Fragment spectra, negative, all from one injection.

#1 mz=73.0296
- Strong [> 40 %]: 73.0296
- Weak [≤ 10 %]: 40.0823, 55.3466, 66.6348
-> Ion formula probably C3H5O2-. This scan alone may not settle the call. Elutes at 5.7 min. Energy setting: 77.

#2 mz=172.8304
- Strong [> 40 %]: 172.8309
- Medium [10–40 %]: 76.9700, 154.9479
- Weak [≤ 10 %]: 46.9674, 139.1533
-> Likely inorganic or metal-containing ion. Estimated probability 0.65. Elutes at 5.7 min. Energy setting: 77.

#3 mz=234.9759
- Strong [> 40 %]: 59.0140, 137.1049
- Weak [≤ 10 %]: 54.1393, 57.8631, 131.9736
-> Likely inorganic or metal-containing ion. This scan alone may not settle the call. Estimated probability 0.78. The spectrum may be mixed. Elutes at 5.7 min. Energy setting: 77.

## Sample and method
Source: Escherichia coli
MS platform: Thermo Orbitrap Exploris 240
Strain: clinical isolate
Treatment: untreated growth control
Material: bacterial cell pellet
Time: 4 h
Study: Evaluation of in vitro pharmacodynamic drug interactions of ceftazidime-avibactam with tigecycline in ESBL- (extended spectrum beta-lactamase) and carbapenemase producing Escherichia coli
